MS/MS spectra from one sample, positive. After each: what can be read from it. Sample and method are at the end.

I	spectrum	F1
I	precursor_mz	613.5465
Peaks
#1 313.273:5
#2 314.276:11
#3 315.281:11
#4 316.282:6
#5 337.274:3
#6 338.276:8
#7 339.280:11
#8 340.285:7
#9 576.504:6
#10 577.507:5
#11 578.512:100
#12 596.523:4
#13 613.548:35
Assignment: Tentative composition C36H73N2O5+. (p = 0.59). Eluted at 7.6 min.
Peaks:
- m/z 613.548 C36H73N2O5+ precursor
- m/z 578.512 C36H68NO4+ loss of H2O + NH3
- m/z 340.285 C20H38NO3+
- m/z 315.281 C21H35N2+
- m/z 313.273 C19H37O3+

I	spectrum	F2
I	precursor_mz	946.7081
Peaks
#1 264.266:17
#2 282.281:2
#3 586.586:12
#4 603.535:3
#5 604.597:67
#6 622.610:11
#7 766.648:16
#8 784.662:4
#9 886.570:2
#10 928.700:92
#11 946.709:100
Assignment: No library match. No confident formula. Losses from the precursor: H2O to 928.700, C6H12O6 to 766.648, C12H20O10 to 622.610. Eluted at 7.6 min.

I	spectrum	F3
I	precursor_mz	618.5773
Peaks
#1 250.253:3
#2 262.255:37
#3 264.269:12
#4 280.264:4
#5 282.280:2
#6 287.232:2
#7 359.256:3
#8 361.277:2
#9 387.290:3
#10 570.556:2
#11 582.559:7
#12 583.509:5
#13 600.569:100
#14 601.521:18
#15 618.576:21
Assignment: A weak lead: Cer 38:0;O2, C38H77NO3, [M+Na]+. This ion alone may not settle the call. (p = 0.55). Eluted at 7.6 min.
Peaks:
- m/z 618.576 C38H77NNaO3+ precursor
- m/z 600.569 C38H75NNaO2+ loss of H2O
- m/z 264.269 C18H34N+

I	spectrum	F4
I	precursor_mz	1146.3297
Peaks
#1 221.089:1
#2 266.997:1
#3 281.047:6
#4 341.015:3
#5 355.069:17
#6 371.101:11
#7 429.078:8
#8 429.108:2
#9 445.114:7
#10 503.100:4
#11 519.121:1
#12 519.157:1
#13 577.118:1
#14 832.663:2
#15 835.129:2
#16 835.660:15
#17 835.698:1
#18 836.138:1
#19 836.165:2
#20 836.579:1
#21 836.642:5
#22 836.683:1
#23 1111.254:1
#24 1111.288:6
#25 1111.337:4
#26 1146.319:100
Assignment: Reads as siloxane background ion. This scan alone may not settle the call. (p = 0.93). Eluted at 8.0 min.

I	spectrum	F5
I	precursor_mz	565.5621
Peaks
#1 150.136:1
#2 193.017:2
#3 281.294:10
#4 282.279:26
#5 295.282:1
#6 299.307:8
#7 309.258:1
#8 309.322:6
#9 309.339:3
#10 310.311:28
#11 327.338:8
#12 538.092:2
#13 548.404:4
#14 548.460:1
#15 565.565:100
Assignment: Likely N-[2-(hexadecanoylamino)ethyl]octadecanamide, CCCCCCCCCCCCCCCCCC(=O)NCCNC(=O)CCCCCCCCCCCCCCC or a close isomer (C36H72N2O2, [M+H]+). (p = 0.72). Eluted at 7.7 min.
Peaks:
- m/z 565.565 C36H73N2O2+ precursor
- m/z 327.338 C20H43N2O+
- m/z 310.311 C20H40NO+
- m/z 299.307 C18H39N2O+
- m/z 282.279 C18H36NO+
- m/z 281.294 C18H37N2+
Structure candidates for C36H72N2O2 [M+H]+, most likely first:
- N-[2-(hexadecanoylamino)ethyl]octadecanamide, CCCCCCCCCCCCCCCCCC(=O)NCCNC(=O)CCCCCCCCCCCCCCC, p=72%
- not listed, p=28%

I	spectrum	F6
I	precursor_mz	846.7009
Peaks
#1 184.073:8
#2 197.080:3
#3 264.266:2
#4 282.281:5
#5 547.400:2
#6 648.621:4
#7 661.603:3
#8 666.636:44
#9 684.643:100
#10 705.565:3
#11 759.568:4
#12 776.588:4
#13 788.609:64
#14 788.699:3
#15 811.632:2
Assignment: Ion C48H96NO10+, likely [M+H]+ of C48H95NO10; structure open. This scan alone may not settle the call. (p = 0.92). Eluted at 8.0 min.
Peaks:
- m/z 684.643 C46H84O3+•
- m/z 666.636 C42H84NO4+ loss of C6H12O6

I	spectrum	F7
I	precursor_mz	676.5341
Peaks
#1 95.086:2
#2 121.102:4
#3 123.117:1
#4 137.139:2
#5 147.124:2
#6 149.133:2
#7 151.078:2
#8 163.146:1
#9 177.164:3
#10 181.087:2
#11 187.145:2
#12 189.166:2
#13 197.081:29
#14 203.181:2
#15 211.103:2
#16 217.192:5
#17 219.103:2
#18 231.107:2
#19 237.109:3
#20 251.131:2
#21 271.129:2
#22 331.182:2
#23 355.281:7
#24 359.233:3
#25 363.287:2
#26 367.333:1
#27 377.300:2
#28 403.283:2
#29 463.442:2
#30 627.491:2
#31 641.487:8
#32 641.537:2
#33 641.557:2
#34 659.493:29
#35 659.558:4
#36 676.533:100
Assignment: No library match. No confident formula. Low-mass fragments fit 147.124 C5H15N4O+, 121.102 C9H13+, 95.086 C7H11+. Eluted at 8.0 min.

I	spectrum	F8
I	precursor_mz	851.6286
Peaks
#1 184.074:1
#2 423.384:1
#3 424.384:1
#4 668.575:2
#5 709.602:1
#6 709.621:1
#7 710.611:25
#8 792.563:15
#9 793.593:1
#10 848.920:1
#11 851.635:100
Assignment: Tentative composition C48H92KO9+. This ion alone may not settle the call. Eluted at 8.0 min.

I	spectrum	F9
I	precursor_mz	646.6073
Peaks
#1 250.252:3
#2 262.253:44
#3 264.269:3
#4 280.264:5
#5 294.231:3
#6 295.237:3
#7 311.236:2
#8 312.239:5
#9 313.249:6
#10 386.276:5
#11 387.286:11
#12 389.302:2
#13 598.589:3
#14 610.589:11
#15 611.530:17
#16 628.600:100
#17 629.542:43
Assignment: Ion C42H80NO3+, likely [M+H]+ of C42H79NO3; structure open. This scan alone may not settle the call. (p = 0.75). Eluted at 7.9 min.
Peaks:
- m/z 628.600 C42H78NO2+ loss of H2O
- m/z 610.589 C42H76NO+ loss of 2 H2O
- m/z 280.264 C18H34NO+
- m/z 262.253 C18H32N+

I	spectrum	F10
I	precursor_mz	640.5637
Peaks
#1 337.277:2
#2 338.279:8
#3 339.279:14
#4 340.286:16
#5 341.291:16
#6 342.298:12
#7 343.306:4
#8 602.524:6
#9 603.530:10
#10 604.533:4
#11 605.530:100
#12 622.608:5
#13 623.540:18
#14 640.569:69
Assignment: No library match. No confident formula. Losses from the precursor: NH3 to 623.540, H2O + NH3 to 605.530. Eluted at 7.7 min.

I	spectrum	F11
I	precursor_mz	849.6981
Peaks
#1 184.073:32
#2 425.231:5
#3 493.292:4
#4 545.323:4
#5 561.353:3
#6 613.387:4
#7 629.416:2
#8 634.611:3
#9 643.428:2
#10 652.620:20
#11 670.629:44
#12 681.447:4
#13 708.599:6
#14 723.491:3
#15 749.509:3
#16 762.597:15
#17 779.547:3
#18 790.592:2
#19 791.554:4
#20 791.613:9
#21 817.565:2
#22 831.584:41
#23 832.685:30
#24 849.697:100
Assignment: Probably PC 39:0, C47H94NO8P, as [M+NH4]+. This scan alone may not settle the call. (p = 0.85). Eluted at 7.8 min.
Peaks:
- m/z 849.697 C47H98N2O8P+ precursor
- m/z 762.597 C42H85NO8P+ loss of C5H13N
- m/z 652.620 C41H82NO4+ loss of C6H16NO4P
- m/z 634.611 C41H80NO3+
- m/z 184.073 C5H15NO4P+

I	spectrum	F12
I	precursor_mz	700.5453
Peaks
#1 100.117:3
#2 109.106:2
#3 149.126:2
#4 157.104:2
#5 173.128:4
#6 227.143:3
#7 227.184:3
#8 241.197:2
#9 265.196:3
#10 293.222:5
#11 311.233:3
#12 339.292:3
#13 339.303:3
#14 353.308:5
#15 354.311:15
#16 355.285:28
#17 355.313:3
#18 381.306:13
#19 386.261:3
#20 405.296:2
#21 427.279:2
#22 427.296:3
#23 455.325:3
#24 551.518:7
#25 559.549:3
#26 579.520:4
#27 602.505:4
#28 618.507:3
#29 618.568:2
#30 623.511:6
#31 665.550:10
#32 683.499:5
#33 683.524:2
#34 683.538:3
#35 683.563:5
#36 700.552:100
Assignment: Tentative composition C43H74NO6+. This scan alone may not settle the call. (p = 0.64). Eluted at 7.7 min.
Peaks:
- m/z 700.552 C43H74NO6+ precursor
- m/z 683.524 C43H71O6+ loss of NH3
- m/z 623.511 C37H69NO6+•
- m/z 618.507 C38H68NO5+ loss of C5H6O
- m/z 602.505 C42H66O2+•
- m/z 551.518 C39H67O+ loss of C4H7NO5
- m/z 455.325 C25H45NO6+•
- m/z 355.285 C21H39O4+
- m/z 353.308 C25H39N+•
- m/z 339.303 C25H39+
- m/z 339.292 C24H37N+•
- m/z 265.196 C20H25+
- m/z 227.143 C16H19O+

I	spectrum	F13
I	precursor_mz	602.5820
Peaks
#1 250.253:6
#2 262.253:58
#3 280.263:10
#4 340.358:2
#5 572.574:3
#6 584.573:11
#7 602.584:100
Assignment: A weak lead: Cer 40:2;O2, C40H77NO3, [M+H-H2O]+. (p = 0.66). Eluted at 8.1 min.
Peaks:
- m/z 602.584 C40H76NO2+ precursor
- m/z 572.574 C39H74NO+ loss of CH2O
- m/z 280.263 C18H34NO+
- m/z 262.253 C18H32N+
- m/z 250.253 C17H32N+

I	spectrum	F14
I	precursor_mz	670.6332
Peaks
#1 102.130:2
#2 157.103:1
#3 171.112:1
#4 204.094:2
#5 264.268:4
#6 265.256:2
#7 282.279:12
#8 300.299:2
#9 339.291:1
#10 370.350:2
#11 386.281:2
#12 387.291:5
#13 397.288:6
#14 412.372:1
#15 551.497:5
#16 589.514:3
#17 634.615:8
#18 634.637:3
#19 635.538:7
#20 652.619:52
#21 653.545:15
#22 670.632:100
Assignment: Tentative composition C41H84NO5+. Eluted at 7.8 min.

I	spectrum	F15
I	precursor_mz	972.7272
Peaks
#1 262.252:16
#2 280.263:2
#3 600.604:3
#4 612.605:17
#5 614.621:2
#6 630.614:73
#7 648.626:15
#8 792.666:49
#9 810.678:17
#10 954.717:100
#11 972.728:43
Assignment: Ion formula C54H102NO13+; adduct and structure open. Eluted at 7.7 min.

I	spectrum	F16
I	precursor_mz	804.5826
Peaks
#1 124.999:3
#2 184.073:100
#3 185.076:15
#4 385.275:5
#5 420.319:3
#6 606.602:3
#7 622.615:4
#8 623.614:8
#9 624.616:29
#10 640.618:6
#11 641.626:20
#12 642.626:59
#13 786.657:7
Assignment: Tentative composition C47H83NO7P+. This scan alone may not settle the call. (p = 0.71). Eluted at 7.6 min.
Peaks:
- m/z 641.626 C44H81O2+ loss of C3H2NO5P
- m/z 623.614 C44H79O+ loss of C3H4NO6P
- m/z 385.275 C25H37O3+
- m/z 184.073 C5H15NO4P+

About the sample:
Species: Mus musculus
Health: diabetic
Material: kidney
Enos background: +/+
Genotype: db/db
Study: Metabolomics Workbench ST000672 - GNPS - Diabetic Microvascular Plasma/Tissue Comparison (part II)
